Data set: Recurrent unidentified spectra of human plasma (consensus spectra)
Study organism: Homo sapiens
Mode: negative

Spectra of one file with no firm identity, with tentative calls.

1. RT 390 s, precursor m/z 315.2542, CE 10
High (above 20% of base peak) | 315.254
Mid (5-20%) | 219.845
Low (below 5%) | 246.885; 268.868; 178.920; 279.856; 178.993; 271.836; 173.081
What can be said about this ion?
Ion formula probably C18H35O4-.

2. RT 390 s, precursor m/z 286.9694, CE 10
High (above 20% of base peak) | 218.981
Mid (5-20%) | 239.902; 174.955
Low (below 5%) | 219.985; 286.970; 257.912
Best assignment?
Reads as inorganic or metal-containing ion.

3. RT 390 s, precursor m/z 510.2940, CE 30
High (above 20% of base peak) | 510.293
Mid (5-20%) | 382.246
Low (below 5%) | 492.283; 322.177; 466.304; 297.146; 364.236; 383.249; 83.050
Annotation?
Neutral losses: H2O to 492.283, CO2 to 466.304, C6H10O4 to 364.236. By mass alone: 83.050 C5H7O-. No confident formula. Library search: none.

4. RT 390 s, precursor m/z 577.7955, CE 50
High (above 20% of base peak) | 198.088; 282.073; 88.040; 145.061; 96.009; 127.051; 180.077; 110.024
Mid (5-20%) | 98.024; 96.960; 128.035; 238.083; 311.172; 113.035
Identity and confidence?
By mass alone: 145.061 C5H9N2O3-, 128.035 C5H6NO3-, 127.051 C5H7N2O2-, 113.035 C4H5N2O2-, 110.024 C5H4NO2-, 98.024 C4H4NO2-, 96.009 C4H2NO2-, 88.040 C3H6NO2-. No confident formula. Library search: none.

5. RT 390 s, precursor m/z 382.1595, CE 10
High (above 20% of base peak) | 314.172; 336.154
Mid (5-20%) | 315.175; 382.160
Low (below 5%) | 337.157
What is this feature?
Ion formula probably C15H25N3NaO7-. This ion alone may not settle the call.
Peaks: m/z 314.172 C14H24N3O5-; m/z 336.154 C14H23N3NaO5-; m/z 382.160 C15H25N3NaO7- precursor

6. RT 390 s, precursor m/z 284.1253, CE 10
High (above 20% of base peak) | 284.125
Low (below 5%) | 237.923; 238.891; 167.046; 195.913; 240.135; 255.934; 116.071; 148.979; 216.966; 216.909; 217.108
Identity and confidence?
Ion formula probably C12H18N3O5-. This spectrum alone may not be enough to confirm it.

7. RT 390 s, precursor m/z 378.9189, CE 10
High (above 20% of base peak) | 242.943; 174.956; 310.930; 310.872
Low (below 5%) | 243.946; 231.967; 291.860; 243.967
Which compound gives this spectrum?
Reads as inorganic or metal-containing ion.

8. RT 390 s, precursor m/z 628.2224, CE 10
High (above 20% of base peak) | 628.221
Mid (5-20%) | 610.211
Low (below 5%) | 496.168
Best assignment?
Likely formula C24H35N7O13 ([M-H]-, ion C24H34N7O13-). A better scan would help confirm this.
Peaks: m/z 496.168 C20H26N5O10-; m/z 610.211 C24H32N7O12-; m/z 628.221 C24H34N7O13- precursor
